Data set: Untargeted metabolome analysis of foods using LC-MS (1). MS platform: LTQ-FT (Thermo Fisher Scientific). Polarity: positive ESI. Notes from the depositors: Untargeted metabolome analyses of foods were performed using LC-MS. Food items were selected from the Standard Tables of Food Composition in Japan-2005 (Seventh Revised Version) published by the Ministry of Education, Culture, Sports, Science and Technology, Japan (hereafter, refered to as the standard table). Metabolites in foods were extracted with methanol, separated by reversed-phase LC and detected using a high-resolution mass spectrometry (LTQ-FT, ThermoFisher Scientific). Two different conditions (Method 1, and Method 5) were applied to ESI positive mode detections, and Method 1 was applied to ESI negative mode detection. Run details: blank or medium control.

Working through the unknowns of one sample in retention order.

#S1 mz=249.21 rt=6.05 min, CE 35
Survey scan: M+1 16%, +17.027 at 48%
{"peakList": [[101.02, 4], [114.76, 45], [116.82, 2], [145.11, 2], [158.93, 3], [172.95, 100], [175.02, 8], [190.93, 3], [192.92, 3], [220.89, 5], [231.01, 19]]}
Best ion formula, uncertain: C13H29O4+. The call may need more than this one scan.

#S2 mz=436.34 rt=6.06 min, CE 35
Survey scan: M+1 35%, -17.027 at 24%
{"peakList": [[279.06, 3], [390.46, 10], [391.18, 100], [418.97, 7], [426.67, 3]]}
Best ion formula, uncertain: C26H46NO4+. The call may need more than this one scan.

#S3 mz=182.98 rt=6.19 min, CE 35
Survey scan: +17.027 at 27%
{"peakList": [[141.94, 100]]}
Reads as inorganic or metal-containing ion. A better scan would help confirm this. (p = 0.78)

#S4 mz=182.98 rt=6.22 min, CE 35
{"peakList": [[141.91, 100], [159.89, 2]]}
Reads as inorganic or metal-containing ion. A better scan would help confirm this. (p = 0.78)

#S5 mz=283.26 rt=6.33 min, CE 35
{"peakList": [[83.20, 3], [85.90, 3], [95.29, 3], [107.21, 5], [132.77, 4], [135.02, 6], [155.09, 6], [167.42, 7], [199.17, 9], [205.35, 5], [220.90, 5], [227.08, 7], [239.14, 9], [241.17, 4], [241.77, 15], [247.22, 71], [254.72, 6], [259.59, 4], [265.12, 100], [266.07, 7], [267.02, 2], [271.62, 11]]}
Best ion formula, uncertain: C18H35O2+. The call may need more than this one scan.

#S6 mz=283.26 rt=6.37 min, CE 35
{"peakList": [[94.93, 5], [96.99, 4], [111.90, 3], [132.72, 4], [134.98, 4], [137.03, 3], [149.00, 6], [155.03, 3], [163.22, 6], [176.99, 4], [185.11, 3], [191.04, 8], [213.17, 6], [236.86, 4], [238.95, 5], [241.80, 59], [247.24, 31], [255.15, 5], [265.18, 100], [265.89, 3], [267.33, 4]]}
Best ion formula, uncertain: C18H35O2+. The call may need more than this one scan.

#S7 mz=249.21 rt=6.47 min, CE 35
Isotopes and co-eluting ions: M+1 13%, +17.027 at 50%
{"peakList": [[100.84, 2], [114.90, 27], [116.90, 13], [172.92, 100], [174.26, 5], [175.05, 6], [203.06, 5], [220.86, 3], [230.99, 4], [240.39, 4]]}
Best ion formula, uncertain: C13H29O4+. The call may need more than this one scan.

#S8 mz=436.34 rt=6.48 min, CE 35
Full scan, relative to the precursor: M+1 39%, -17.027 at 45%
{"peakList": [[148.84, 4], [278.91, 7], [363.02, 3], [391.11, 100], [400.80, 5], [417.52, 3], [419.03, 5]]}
Best ion formula, uncertain: C26H46NO4+. The call may need more than this one scan.

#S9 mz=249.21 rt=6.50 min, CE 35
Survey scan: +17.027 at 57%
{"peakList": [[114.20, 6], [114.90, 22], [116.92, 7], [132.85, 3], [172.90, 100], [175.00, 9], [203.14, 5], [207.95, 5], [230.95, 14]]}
Best ion formula, uncertain: C13H29O4+. The call may need more than this one scan.

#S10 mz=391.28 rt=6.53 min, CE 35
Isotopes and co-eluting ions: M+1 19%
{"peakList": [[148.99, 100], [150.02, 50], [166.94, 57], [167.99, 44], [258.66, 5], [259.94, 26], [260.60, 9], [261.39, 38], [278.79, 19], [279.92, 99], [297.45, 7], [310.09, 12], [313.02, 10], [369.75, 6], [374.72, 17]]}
Best ion formula, uncertain: C24H39O4+. The call may need more than this one scan.

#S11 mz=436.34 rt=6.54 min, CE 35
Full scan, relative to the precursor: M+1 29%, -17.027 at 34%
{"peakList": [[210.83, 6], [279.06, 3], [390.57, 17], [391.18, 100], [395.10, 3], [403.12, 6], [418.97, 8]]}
Best ion formula, uncertain: C26H46NO4+. The call may need more than this one scan.

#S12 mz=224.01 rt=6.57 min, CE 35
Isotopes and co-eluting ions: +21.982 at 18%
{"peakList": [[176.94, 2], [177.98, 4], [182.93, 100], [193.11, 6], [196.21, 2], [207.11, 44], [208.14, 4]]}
Reads as inorganic or metal-containing ion. A better scan would help confirm this. (p = 0.77)

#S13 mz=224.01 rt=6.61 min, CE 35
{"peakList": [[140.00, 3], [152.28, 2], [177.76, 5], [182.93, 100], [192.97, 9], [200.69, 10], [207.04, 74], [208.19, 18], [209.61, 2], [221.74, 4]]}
Reads as inorganic or metal-containing ion. A better scan would help confirm this. (p = 0.78) The spectrum may be mixed.

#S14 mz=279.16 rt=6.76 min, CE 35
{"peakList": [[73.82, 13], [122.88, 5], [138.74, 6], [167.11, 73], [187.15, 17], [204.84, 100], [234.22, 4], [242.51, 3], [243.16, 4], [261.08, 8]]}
Best ion formula, uncertain: C16H23O4+. The call may need more than this one scan.

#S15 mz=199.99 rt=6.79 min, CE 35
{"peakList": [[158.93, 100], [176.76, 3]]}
Reads as inorganic or metal-containing ion. A better scan would help confirm this. (p = 0.78)

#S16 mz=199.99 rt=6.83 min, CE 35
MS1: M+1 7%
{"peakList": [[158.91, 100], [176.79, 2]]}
Reads as inorganic or metal-containing ion. A better scan would help confirm this. (p = 0.78)

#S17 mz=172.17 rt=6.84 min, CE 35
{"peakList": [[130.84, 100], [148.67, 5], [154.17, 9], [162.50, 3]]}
Best ion formula, uncertain: C10H22NO+. A better scan would help confirm this.

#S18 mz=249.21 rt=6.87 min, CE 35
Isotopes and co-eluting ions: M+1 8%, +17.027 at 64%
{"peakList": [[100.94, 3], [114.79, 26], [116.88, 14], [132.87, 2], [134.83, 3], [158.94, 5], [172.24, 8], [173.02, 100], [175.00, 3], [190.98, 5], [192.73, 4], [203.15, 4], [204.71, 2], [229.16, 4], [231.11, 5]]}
Best ion formula, uncertain: C13H29O4+. The call may need more than this one scan.

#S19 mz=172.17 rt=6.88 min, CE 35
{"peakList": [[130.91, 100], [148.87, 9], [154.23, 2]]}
Best ion formula, uncertain: C10H22NO+. A better scan would help confirm this.

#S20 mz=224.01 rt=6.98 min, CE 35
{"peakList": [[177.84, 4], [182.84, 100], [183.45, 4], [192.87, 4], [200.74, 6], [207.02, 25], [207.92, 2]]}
Reads as inorganic or metal-containing ion. A better scan would help confirm this. (p = 0.78) The spectrum may be mixed.

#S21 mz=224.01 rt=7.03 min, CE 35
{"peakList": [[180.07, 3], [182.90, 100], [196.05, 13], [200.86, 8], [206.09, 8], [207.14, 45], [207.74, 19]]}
Reads as inorganic or metal-containing ion. A better scan would help confirm this. (p = 0.78) The spectrum may be mixed.

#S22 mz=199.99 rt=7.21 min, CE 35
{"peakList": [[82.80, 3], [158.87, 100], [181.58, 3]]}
Reads as inorganic or metal-containing ion. A better scan would help confirm this. (p = 0.76) The spectrum may be mixed.
